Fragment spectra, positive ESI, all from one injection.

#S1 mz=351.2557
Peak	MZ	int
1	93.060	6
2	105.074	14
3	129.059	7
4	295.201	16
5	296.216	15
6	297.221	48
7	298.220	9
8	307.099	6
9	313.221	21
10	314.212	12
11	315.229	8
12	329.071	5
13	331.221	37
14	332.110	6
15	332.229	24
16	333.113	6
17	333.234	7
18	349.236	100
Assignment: Best ion formula, uncertain: C21H35O4+. Eluted at 807 s.

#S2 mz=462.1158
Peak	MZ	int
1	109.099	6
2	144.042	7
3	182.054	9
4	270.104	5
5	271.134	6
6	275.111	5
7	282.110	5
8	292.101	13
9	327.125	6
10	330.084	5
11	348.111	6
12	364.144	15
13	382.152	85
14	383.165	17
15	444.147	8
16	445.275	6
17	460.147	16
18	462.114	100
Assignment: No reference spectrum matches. Candidate ion formulas, none certain: C21H24N3O5S2+, score 0.09. Eluted at 821 s.

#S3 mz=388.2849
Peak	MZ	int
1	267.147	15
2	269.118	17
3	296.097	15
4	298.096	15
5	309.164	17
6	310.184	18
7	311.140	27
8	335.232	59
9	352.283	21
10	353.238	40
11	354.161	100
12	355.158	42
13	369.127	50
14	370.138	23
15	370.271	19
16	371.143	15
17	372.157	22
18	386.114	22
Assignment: Best ion formula, uncertain: C24H38NO3+. A better scan would help confirm this. Much of the strong signal is not assigned to this ion. Eluted at 785 s.

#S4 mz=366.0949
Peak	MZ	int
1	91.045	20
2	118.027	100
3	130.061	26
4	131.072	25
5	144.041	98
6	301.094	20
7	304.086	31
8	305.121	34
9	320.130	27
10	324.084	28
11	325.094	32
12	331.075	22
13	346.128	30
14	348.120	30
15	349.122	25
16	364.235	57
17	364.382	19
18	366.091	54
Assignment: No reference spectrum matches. No confident formula. Losses from the precursor: C2H2O to 324.084. Eluted at 786 s.

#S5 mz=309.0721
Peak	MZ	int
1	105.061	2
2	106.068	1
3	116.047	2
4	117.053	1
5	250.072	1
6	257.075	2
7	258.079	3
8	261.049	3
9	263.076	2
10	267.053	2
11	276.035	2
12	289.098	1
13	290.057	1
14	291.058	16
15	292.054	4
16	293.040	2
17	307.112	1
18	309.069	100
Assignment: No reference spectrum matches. Candidate ion formulas, none certain: C14H14FN2O3S+, score 0.46. Eluted at 848 s.

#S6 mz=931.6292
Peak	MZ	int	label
1	316.115	26
2	319.227	34	C20H31O3+
3	334.117	23
4	339.239	26	C16H35O7+
5	390.166	26
6	412.280	32
7	430.421	26
8	448.331	24	C23H46NO7+
9	466.334	96
10	467.328	100
11	468.322	39
12	469.147	35
13	488.289	23	C24H42NO9+
14	509.209	37
15	526.239	42
16	527.161	37
17	528.158	44
18	602.344	32
Assignment: Composition C52H87N2O12+; not identified further. A better scan would help confirm this. Eluted at 863 s.
Ranked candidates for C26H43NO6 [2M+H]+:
glycocholic acid, CC(CCC(=O)NCC(=O)O)C1CCC2C3C(O)CC4CC(O)CCC4(C)C3CC(O)C12C: 0.30
other: 0.70

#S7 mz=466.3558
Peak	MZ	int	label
1	105.068	4
2	107.082	3
3	263.143	3
4	319.242	3
5	337.250	10	C24H33O+
6	394.313	3
7	412.320	100	C27H42NO2+
8	413.325	28
9	414.325	3
10	430.330	23	C27H44NO3+
11	431.332	7
12	448.339	9	C27H46NO4+
13	449.343	2
14	466.354	7	C27H48NO5+ precursor
Assignment: C27H48NO5+; most likely C27H47NO5 as [M+H]+. No structure assigned. Likely class: Steroids and steroid derivatives. Eluted at 856 s.
Ranked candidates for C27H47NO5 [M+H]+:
COCCNC(=O)CCC(C)C1CCC2C3C(O)CC4CC(O)CCC4(C)C3CC(O)C12C: 0.13
CC(CCC(=O)NCCCO)C1CCC2C3C(O)CC4CC(O)CCC4(C)C3CC(O)C12C: 0.10
other: 0.77

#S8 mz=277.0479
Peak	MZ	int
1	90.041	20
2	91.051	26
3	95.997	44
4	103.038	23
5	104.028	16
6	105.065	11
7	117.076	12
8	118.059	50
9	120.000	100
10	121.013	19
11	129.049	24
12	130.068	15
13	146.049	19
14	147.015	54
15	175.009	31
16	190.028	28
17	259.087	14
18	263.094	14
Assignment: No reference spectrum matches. Candidate ion formulas, none certain: C10H11F2N2O3S+, score 0.14. Fragments with one fitting formula: 103.038 C4H7O3+. Eluted at 851 s.

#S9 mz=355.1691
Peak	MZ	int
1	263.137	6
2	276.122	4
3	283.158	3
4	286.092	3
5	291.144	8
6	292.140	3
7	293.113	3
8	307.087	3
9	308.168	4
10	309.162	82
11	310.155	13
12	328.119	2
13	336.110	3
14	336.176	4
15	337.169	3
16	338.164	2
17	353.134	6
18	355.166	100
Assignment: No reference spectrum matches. Candidate ion formulas, none certain: C20H23N2O4+, score 0.35. Losses from the precursor: CH2O2 to 309.162. Eluted at 784 s.

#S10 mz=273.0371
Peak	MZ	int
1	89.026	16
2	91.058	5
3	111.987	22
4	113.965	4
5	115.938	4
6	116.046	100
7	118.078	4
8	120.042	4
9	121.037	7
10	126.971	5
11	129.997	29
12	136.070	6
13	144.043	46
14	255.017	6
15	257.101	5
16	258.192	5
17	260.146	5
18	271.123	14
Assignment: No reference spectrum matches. Candidate ion formulas, none certain: C10H13N2O3S2+, score 0.24. Eluted at 833 s.

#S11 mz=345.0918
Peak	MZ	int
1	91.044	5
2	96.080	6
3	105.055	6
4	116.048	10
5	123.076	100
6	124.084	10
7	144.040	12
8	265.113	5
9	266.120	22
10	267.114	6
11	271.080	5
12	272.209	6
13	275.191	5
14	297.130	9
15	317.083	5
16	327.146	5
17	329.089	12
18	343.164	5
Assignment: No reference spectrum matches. Candidate ion formulas, none certain: C17H17N2O4S+, score 0.44. Eluted at 822 s.

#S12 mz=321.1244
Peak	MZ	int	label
1	102.054	4	C4H8NO2+
2	107.039	5
3	120.038	5
4	143.074	10
5	255.100	9	C16H15O3+
6	271.092	6
7	272.085	10
8	273.101	100	C18H13N2O+
9	274.110	34
10	275.118	63	C18H15N2O+
11	276.113	19
12	302.167	8
13	303.104	10
14	303.190	5
15	305.110	8
16	314.369	4
17	319.080	5
18	319.191	6
Assignment: Best ion formula, uncertain: C19H17N2O3+. Eluted at 797 s.

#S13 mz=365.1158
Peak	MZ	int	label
1	128.044	3
2	130.058	4
3	146.063	2
4	259.092	4
5	273.100	33	C18H13N2O+
6	274.112	9
7	291.108	8
8	301.102	3
9	303.084	7
10	305.088	3
11	319.109	100	C19H15N2O3+
12	320.109	22
13	321.117	4
14	346.142	4
15	347.100	5	C20H15N2O4+
16	349.213	3
17	363.240	3
18	365.114	42	C20H17N2O5+ precursor
Assignment: C20H17N2O5+; most likely C20H16N2O5 as [M+H]+. No structure assigned. Eluted at 827 s.

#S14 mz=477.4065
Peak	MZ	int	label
1	105.065	3	C3H9N2O2+
2	107.085	2	C8H11+
3	273.097	1
4	277.103	1
5	285.104	1
6	301.135	1
7	361.113	1
8	362.120	2
9	380.318	2	C23H42NO3+
10	384.262	1
11	396.099	1
12	441.388	9	C29H49N2O+
13	442.384	5
14	458.139	2
15	459.392	24	C29H51N2O2+
16	460.395	4
17	475.190	2
18	477.404	100	C29H53N2O3+ precursor
Assignment: Best ion formula, uncertain: C29H53N2O3+. Eluted at 832 s.

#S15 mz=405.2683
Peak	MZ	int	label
1	105.067	5
2	107.081	5
3	119.086	6	C9H11+
4	131.078	5
5	305.227	22	C23H29+
6	306.230	6
7	323.095	7
8	323.236	27	C23H31O+
9	324.244	13
10	333.223	13	C24H29O+
11	341.246	8	C23H33O2+
12	351.232	100	C24H31O2+
13	352.229	30
14	369.245	82	C24H33O3+
15	370.244	16
16	387.251	34	C24H35O4+
17	388.269	6
18	403.354	4
Assignment: Tentatively 3a-7,12-diketo-cholanic-acid, CC(CCC(=O)O)C1CCC2C3C(=O)CC4CC(O)CCC4(C)C3CC(=O)C12C or a related isomer (C24H36O5, [M+H]+). Eluted at 842 s.
Ranked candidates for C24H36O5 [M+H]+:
3a-7,12-diketo-cholanic-acid, CC(CCC(=O)O)C1CCC2C3C(=O)CC4CC(O)CCC4(C)C3CC(=O)C12C: 0.31
3alpha,11-Dihydroxy-12-oxo-5beta-chol-9(11)-en-24-oic Acid, CC(CCC(=O)O)C1CCC2C3CCC4CC(O)CCC4(C)C3=C(O)C(=O)C12C: 0.07
other: 0.62

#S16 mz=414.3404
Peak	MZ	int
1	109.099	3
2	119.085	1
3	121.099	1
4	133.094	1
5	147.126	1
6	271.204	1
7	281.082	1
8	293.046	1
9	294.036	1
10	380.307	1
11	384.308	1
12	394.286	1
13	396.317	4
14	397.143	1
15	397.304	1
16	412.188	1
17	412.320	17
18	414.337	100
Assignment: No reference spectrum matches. Candidate ion formulas, none certain: C27H44NO2+, score 0.28. Eluted at 811 s.

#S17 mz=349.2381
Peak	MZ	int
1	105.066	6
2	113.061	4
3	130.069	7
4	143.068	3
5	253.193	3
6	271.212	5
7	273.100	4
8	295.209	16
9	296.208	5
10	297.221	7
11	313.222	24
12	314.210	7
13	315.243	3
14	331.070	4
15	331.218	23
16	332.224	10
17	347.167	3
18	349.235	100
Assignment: Composition C21H33O4+; not identified further. A better scan would help confirm this. Eluted at 808 s.

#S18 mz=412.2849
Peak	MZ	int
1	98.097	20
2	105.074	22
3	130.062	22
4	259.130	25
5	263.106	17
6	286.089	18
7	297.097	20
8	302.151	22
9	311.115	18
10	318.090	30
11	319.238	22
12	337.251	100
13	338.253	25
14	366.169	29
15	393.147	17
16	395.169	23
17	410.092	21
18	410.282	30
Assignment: Best ion formula, uncertain: C26H38NO3+. A better scan would help confirm this. Eluted at 862 s.

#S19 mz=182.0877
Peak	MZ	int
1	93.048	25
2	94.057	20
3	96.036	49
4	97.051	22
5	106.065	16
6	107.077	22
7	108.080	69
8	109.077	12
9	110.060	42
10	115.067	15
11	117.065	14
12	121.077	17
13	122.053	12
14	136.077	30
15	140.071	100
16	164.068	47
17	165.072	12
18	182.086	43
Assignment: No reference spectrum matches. No confident formula. Fragments with one fitting formula: 109.077 C6H9N2+. Eluted at 829 s.

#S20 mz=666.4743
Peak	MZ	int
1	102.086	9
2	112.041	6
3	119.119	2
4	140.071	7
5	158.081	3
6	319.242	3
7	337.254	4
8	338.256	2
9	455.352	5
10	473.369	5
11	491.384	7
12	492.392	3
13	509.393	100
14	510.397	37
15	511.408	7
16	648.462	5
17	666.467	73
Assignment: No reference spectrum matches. Candidate ion formulas, none certain: C36H64N3O8+, score 0.16. Fragments with one fitting formula: 112.041 C5H6NO2+. Eluted at 844 s.

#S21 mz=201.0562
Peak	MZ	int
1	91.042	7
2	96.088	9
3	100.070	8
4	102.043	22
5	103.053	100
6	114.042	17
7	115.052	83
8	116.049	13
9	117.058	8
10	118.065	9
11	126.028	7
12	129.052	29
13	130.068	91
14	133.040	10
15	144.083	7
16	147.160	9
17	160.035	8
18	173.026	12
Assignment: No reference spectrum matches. No confident formula. Losses from the precursor: C2H4 to 173.026. Eluted at 855 s.

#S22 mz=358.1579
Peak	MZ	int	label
1	96.038	2
2	105.046	2
3	115.048	2
4	117.052	3
5	256.085	3
6	269.112	17
7	270.107	3	C15H13FN3O+
8	271.114	4	C17H16FO2+
9	297.106	11	C17H14FN2O2+
10	300.118	2
11	313.121	4
12	330.154	2
13	339.141	2
14	340.141	3
15	341.196	2
16	356.105	2
17	356.240	3
18	358.155	100	C19H21FN3O3+ precursor
Assignment: Best ion formula, uncertain: C19H21FN3O3+. Eluted at 793 s.

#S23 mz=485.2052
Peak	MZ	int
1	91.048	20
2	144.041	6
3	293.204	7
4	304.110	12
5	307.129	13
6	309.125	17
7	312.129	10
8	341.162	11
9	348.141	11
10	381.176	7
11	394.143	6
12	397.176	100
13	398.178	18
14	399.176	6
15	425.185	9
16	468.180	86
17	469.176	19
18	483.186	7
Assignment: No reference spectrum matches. Candidate ion formulas, none certain: C24H29N4O7+, score 0.58; C27H30N2NaO5+, score 0.12; C21H33N4O7S+, score 0.09. Assuming C24H29N4O7+: main product ions: 469.176 C23H25N4O7+, 468.180 C24H26N3O7+, 425.185 C22H25N4O5+, 381.176 C17H25N4O6+, 348.141 C18H22NO6+, 307.129 C15H19N2O5+, 293.204 C20H25N2+, 144.041 C4H6N3O3+. Losses from the precursor: NH3 to 468.180. Eluted at 784 s.

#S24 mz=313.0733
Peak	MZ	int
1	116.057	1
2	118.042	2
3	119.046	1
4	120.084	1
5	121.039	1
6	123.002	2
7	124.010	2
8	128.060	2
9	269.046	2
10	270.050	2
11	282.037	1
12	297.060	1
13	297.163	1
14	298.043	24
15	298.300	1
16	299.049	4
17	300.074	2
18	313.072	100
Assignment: C17H13O6+; most likely C17H12O6 as [M+H]+. No structure assigned. Eluted at 817 s.

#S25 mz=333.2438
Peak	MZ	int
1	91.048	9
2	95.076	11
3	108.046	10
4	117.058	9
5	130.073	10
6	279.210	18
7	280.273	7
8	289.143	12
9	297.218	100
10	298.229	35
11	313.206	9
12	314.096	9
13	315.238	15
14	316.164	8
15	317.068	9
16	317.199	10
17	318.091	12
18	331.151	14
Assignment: Best ion formula, uncertain: C21H33O3+. Eluted at 845 s.

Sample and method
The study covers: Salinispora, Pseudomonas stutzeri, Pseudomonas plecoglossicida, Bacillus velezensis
Acquired on: micrOTOF-Q II
Preparation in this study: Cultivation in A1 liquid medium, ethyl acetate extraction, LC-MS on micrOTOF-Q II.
Extract: ethyl acetate
Material: culture extract
Medium: A1 liquid medium
Dataset: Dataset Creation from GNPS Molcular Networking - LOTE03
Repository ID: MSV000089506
